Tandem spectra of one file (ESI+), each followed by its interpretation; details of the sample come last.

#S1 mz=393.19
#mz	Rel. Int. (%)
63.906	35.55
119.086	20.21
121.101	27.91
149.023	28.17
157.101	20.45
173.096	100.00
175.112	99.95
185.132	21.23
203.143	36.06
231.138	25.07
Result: By mass alone: 173.096 C12H13O+, 121.101 C9H13+, 119.086 C9H11+. tR 4.0 min.

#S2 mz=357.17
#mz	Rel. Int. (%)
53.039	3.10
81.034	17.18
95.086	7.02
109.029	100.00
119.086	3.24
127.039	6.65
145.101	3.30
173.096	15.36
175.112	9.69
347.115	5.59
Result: By mass alone: 127.039 C6H7O3+, 109.029 C6H5O2+, 95.086 C7H11+, 81.034 C5H5O+. tR 4.0 min.

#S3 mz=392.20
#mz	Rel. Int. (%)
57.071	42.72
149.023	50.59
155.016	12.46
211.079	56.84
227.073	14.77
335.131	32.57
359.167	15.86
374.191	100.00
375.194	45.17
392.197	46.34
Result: No confident match or formula. tR 4.6 min.

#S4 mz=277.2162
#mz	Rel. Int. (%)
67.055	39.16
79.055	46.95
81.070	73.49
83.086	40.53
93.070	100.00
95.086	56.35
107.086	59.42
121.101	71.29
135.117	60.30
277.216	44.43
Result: By mass alone: 135.117 C10H15+, 121.101 C9H13+, 107.086 C8H11+, 95.086 C7H11+, 93.070 C7H9+, 83.086 C6H11+, 81.070 C6H9+. tR 4.6 min.

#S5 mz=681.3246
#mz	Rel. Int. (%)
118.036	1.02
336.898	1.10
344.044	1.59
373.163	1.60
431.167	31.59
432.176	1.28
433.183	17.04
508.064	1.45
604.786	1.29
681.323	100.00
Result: Unassigned. tR 4.2 min.

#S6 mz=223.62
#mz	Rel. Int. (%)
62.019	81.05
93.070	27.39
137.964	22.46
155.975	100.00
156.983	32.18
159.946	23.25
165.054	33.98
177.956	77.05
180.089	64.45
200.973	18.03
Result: Not annotated. tR 4.7 min.

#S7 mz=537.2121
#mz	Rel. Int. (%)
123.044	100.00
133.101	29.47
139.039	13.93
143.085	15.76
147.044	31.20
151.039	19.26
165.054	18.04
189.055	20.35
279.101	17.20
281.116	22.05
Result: By mass alone: 151.039 C8H7O3+, 143.085 C11H11+, 133.101 C10H13+, 123.044 C7H7O2+. tR 3.3 min.

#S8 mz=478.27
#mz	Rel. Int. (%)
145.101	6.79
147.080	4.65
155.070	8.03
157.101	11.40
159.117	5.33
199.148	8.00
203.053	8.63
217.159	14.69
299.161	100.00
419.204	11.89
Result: By mass alone: 159.117 C12H15+, 157.101 C12H13+, 155.070 C8H11O3+, 145.101 C11H13+. tR 3.5 min.

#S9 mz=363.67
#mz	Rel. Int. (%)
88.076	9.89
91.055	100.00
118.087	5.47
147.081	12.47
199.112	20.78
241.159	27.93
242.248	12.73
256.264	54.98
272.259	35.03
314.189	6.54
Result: By mass alone: 118.087 C5H12NO2+, 91.055 C7H7+, 88.076 C4H10NO+. Commonly read as 91.055 (benzyl or tropylium), though other structures fit. tR 5.0 min.

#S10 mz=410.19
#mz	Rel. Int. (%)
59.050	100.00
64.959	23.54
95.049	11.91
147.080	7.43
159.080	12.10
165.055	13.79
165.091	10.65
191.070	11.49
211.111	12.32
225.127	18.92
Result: Ion formula probably C21H29O8+. The selected precursor is its M+1 isotope peak. Confidence 0.54. tR 3.8 min.

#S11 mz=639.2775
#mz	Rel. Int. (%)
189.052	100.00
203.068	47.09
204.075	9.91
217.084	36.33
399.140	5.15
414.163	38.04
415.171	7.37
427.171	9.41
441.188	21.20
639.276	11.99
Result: Unknown. tR 3.7 min.

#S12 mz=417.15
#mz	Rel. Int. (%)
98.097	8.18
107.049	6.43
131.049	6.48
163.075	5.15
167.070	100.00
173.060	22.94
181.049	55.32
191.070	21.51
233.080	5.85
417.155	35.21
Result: By mass alone: 107.049 C7H7O+, 98.097 C6H12N+. tR 3.2 min.

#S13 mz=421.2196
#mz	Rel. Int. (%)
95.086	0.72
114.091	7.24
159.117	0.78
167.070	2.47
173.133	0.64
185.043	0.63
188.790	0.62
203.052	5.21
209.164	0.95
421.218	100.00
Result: By mass alone: 173.133 C13H17+, 159.117 C12H15+, 114.091 C6H12NO+, 95.086 C7H11+. tR 3.1 min.

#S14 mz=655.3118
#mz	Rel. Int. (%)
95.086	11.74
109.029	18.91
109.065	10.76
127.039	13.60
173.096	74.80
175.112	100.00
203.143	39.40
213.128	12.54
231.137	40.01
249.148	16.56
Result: By mass alone: 173.096 C12H13O+, 127.039 C6H7O3+, 109.065 C7H9O+, 109.029 C6H5O2+, 95.086 C7H11+. tR 4.0 min.

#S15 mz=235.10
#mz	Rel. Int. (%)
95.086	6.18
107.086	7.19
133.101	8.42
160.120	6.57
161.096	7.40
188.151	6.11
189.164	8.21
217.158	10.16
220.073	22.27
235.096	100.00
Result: By mass alone: 133.101 C10H13+, 107.086 C8H11+, 95.086 C7H11+. tR 3.3 min.

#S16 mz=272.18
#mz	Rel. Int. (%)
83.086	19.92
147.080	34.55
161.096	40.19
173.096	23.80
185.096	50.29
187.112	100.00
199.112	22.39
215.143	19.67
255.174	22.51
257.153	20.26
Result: By mass alone: 83.086 C6H11+. tR 5.0 min.

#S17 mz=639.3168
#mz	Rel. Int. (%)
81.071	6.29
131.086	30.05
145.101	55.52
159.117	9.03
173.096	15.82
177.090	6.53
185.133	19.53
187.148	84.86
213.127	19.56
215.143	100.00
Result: By mass alone: 159.117 C12H15+, 145.101 C11H13+, 131.086 C10H11+. tR 4.5 min.

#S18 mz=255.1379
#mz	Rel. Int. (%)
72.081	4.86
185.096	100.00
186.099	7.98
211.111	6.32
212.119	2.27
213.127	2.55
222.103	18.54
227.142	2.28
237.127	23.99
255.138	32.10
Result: Unassigned. tR 4.4 min.

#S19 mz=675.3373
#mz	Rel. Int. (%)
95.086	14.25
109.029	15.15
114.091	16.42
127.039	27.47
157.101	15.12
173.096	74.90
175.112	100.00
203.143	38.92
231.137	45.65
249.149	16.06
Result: By mass alone: 173.096 C12H13O+, 157.101 C12H13+, 127.039 C6H7O3+, 114.091 C6H12NO+, 109.029 C6H5O2+, 95.086 C7H11+. tR 3.3 min.

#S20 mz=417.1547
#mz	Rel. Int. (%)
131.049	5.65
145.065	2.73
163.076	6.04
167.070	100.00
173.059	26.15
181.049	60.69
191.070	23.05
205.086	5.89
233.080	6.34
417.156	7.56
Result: By mass alone: 131.049 C9H7O+. tR 4.0 min.

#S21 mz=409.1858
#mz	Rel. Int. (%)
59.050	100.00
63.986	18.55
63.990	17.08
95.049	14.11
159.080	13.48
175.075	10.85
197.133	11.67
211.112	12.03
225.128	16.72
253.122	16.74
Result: By mass alone: 159.080 C11H11O+, 95.049 C6H7O+. tR 3.8 min.

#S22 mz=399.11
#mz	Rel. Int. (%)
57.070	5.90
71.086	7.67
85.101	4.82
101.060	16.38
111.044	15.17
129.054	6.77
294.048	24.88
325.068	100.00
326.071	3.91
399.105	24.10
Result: By mass alone: 129.054 C6H9O3+, 111.044 C6H7O2+, 101.060 C5H9O2+, 71.086 C5H11+, 57.070 C4H9+. tR 4.2 min.

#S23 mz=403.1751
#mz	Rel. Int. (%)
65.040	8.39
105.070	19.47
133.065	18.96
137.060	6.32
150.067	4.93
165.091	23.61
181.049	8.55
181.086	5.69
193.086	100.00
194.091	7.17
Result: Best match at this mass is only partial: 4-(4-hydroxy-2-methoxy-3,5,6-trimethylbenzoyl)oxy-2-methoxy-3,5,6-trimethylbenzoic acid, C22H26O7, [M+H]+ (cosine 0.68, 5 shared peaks). By mass alone: 105.070 C8H9+. tR 4.8 min.

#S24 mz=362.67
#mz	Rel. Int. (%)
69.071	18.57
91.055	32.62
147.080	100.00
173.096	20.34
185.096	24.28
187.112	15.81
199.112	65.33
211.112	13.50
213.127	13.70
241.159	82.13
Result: By mass alone: 91.055 C7H7+. Commonly read as 91.055 (benzyl or tropylium), though other structures fit. tR 5.0 min.

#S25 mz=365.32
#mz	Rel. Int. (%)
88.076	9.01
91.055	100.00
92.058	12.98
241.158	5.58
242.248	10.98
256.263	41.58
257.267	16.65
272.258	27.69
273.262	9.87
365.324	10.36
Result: By mass alone: 91.055 C7H7+, 88.076 C4H10NO+. Commonly read as 91.055 (benzyl or tropylium), though other structures fit. tR 5.0 min.

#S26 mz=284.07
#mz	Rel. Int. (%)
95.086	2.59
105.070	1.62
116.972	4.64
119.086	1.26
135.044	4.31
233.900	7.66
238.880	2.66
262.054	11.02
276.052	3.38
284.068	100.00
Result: By mass alone: 119.086 C9H11+, 105.070 C8H9+, 95.086 C7H11+. tR 5.1 min.

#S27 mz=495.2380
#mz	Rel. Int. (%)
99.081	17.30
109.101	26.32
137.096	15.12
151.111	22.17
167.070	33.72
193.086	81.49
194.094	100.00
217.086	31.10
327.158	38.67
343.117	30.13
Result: By mass alone: 137.096 C9H13O+, 109.101 C8H13+, 99.081 C6H11O+. tR 5.2 min.

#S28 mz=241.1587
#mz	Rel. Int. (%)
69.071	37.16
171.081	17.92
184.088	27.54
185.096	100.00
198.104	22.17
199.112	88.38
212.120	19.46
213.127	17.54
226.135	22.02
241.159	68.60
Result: No confident match or formula. tR 5.0 min.

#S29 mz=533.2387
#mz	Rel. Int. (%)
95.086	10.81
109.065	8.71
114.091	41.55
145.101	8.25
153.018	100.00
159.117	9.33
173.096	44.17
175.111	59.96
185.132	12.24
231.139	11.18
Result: By mass alone: 159.117 C12H15+, 145.101 C11H13+, 114.091 C6H12NO+, 109.065 C7H9O+, 95.086 C7H11+. tR 3.2 min.

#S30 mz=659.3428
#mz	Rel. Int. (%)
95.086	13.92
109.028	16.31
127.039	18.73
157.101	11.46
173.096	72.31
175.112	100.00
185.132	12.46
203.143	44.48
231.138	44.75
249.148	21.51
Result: By mass alone: 173.096 C12H13O+, 127.039 C6H7O3+, 109.028 C6H5O2+, 95.086 C7H11+. tR 4.2 min.

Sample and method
Species: Euphorbiaceae
MS platform: Q-Exactive Plus
Preparation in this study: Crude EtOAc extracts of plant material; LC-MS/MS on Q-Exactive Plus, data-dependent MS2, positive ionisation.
Extract: ethyl acetate
Method: Q-Exactive Plus, ddMS2, positive mode
Setting: New Caledonia
Material: plant crude extract
Dataset: New Caledonian Euphorbiaceae part2
